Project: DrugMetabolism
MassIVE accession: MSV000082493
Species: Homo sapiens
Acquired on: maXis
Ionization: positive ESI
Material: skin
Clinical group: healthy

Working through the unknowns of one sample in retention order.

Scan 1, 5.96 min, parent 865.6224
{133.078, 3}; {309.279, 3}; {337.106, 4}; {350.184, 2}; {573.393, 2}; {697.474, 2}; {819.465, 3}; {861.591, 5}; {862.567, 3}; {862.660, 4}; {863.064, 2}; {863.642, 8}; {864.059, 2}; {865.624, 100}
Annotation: Tentative composition C44H90NaO14+. Another ion of the same compound would help confirm this.

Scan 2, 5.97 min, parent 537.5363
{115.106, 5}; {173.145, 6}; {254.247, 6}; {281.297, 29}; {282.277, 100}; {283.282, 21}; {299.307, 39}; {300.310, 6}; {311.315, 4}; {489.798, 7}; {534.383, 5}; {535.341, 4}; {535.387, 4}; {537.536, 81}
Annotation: [M+H]+ of C34H68N2O2; a weak lead is N-[2-(hexadecanoylamino)ethyl]hexadecanamide, CCCCCCCCCCCCCCCC(=O)NCCNC(=O)CCCCCCCCCCCCCCC or something close to it. Class: Fatty Acyls. Confidence 0.64.
Assigned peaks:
- 254.247: C16H32NO+
- 281.297: C18H37N2+
- 282.277: C18H36NO+
- 299.307: C18H39N2O+
- 537.536: C34H69N2O2+ (precursor)
Chance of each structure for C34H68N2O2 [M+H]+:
- 0.64 N-[2-(hexadecanoylamino)ethyl]hexadecanamide, CCCCCCCCCCCCCCCC(=O)NCCNC(=O)CCCCCCCCCCCCCCC
- 0.36 none of these

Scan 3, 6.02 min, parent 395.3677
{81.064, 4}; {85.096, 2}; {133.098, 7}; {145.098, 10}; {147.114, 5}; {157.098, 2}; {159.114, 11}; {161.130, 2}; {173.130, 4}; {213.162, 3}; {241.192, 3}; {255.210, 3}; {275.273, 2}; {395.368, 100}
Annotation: Tentative composition C29H47+. This scan alone may not settle the call.

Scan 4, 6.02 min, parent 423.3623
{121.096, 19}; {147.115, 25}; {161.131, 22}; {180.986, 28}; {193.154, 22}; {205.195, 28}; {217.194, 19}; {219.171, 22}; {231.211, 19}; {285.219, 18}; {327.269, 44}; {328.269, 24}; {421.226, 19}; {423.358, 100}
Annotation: Tentative composition C30H47O+. This scan alone may not settle the call.

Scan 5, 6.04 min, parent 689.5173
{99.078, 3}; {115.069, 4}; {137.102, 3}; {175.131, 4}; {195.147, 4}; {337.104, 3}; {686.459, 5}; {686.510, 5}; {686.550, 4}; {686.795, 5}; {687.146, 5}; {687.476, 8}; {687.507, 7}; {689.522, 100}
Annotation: Tentative composition C36H74NaO10+. Another ion of the same compound would help confirm this.

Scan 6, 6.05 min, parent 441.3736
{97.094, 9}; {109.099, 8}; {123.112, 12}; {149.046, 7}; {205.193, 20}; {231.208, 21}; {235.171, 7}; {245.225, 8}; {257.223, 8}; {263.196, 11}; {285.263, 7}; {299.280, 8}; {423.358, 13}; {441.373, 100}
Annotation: Tentative composition C30H49O2+.

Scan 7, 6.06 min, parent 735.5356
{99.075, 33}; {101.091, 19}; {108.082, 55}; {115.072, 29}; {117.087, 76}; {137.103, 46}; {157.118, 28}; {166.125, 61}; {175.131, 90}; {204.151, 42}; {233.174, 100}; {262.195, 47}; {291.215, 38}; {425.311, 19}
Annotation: Fragments with one fitting formula: 108.082 C7H10N+.

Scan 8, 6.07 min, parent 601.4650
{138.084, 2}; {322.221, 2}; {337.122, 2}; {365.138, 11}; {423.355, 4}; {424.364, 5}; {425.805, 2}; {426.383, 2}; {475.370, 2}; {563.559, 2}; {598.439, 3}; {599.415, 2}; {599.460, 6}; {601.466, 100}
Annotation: Tentative composition C32H66NaO8+. Another ion of the same compound would help confirm this.

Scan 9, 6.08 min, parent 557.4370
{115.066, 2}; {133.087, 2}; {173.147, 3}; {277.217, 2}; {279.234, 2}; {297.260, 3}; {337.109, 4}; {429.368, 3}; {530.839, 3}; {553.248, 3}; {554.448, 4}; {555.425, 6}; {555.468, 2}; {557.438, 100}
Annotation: Tentative composition C30H62NaO7+. Another ion of the same compound would help confirm this.

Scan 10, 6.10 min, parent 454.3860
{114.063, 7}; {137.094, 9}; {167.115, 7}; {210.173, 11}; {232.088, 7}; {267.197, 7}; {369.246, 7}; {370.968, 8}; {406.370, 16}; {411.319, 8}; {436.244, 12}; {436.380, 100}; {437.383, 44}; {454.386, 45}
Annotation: Tentative composition C27H52NO4+. This scan alone may not settle the call. Confidence 0.79.
Assigned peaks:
- 267.197: C16H27O3+
- 406.370: C26H48NO2+ (loss of CH4O2)
- 436.380: C27H50NO3+ (loss of H2O)
- 454.386: C27H52NO4+ (precursor)

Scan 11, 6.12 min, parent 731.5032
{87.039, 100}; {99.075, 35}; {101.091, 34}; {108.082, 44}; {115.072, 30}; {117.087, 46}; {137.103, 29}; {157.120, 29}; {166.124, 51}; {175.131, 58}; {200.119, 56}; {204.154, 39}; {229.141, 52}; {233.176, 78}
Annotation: Tentative composition C41H73NaO7P+. Another ion of the same compound would help confirm this. Much of the strong signal is not assigned to this ion.

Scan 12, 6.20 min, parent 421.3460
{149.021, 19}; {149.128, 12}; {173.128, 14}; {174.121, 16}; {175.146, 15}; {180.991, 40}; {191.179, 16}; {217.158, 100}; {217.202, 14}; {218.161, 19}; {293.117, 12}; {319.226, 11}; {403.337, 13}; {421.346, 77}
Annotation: Tentative composition C30H45O+.

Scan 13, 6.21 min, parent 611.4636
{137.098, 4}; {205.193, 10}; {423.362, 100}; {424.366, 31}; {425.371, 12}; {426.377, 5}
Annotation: Likely formula C39H62O5 ([M+H]+, ion C39H63O5+). This scan alone may not settle the call. Confidence 0.80.
Assigned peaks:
- 205.193: C15H25+
- 423.362: C30H47O+

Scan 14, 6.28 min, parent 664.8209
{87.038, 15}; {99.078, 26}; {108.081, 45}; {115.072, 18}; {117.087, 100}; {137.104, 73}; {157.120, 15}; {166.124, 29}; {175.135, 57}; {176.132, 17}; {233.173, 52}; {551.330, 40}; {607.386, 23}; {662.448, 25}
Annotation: Fragments with one fitting formula: 108.081 C7H10N+.

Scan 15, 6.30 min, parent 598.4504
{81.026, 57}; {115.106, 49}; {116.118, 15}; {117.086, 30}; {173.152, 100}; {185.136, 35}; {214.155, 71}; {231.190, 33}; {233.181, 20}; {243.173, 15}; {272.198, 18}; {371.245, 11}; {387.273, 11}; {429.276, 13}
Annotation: Tentative composition C30H64NO10+. This scan alone may not settle the call. Much of the strong signal is not assigned to this ion.

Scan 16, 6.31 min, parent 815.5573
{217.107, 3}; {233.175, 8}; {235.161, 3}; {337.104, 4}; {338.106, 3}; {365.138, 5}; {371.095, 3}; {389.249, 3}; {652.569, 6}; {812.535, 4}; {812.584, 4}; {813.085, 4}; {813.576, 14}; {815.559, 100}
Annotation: The ion is C46H81NaO8P+. Another ion of the same compound would help confirm this.

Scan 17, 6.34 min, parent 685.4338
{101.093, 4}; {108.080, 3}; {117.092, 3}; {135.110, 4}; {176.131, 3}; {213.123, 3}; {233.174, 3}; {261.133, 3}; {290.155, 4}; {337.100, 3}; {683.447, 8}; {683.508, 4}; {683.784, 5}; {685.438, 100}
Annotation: The ion is C42H63NaO4P+. Another ion of the same compound would help confirm this.

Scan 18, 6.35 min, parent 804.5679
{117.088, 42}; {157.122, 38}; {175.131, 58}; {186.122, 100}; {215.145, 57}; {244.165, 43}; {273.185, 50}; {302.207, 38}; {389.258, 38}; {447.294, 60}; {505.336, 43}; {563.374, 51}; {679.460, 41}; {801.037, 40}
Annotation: Tentative composition C45H79N3O7P+. Another ion of the same compound would help confirm this. Confidence 0.51.
Assigned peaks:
- 157.122: C9H17O2+
- 186.122: C8H16N3O2+
- 244.165: C11H22N3O3+
- 273.185: C18H25O2+
- 302.207: C14H28N3O4+
- 447.294: C22H44N2O5P+
- 505.336: C25H50N2O6P+
- 679.460: C39H68O7P+

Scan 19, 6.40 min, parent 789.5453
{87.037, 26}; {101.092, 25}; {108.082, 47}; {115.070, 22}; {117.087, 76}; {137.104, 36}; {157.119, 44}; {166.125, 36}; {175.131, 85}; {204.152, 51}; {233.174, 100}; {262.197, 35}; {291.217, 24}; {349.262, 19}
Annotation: Tentative composition C46H78O8P+. Another ion of the same compound would help confirm this. Much of the strong signal is not assigned to this ion.

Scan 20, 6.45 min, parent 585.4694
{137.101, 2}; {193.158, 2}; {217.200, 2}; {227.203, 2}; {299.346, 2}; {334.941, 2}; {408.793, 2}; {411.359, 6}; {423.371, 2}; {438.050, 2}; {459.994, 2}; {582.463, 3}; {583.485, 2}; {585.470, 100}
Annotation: The ion is C32H66NaO7+. Another ion of the same compound would help confirm this.

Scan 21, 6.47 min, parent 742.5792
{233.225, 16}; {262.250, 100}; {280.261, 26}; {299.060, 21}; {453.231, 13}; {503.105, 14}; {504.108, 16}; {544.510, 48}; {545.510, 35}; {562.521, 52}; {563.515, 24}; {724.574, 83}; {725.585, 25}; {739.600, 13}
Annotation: Probably HexCer 36:2;O3, C42H79NO9, as [M+H]+. Confidence 0.75.
Assigned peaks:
- 233.225: C17H29+
- 262.250: C18H32N+
- 280.261: C18H34NO+
- 544.510: C36H66NO2+
- 562.521: C36H68NO3+
- 563.515: C40H67O+
- 724.574: C42H78NO8+ (loss of H2O)

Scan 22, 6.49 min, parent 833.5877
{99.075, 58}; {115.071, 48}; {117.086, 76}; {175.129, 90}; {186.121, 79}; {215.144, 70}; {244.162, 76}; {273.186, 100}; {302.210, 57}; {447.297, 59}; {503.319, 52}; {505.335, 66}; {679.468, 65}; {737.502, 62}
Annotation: Tentative composition C48H83NO8P+. What was isolated is the M+1 isotope of that ion.

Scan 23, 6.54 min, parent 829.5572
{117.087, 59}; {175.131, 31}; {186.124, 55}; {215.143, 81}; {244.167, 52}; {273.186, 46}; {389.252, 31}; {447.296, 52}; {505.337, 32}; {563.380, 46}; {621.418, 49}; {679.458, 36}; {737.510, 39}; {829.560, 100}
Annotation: No annotation.

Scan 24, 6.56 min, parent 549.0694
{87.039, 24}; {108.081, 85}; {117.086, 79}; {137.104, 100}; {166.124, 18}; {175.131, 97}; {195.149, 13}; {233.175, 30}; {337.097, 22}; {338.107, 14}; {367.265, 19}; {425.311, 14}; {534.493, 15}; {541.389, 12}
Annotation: Fragments with one fitting formula: 108.081 C7H10N+.

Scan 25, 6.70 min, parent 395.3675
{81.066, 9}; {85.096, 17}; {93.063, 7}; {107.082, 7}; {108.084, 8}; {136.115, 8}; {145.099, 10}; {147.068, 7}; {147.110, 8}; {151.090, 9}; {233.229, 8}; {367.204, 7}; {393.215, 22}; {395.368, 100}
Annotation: Tentative composition C29H47+. This scan alone may not settle the call.

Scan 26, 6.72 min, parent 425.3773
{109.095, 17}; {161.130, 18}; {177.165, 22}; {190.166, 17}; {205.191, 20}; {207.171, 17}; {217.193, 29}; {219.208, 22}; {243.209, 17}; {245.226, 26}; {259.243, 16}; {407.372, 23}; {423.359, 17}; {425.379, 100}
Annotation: The ion is C30H49O+.

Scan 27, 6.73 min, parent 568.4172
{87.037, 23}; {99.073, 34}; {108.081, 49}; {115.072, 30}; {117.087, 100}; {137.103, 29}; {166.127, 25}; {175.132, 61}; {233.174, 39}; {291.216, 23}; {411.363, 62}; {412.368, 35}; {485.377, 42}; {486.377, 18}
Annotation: Fragments with one fitting formula: 108.081 C7H10N+.

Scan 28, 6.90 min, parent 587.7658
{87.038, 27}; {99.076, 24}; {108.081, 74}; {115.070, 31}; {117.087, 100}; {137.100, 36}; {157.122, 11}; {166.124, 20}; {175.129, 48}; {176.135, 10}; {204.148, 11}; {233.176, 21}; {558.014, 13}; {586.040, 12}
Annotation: Fragments with one fitting formula: 166.124 C10H16NO+, 108.081 C7H10N+.

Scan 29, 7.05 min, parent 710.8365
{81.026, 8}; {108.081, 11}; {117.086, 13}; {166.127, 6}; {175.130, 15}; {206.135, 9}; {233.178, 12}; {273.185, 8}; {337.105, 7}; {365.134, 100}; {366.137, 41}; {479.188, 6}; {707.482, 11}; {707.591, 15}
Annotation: Fragments with one fitting formula: 108.081 C7H10N+.
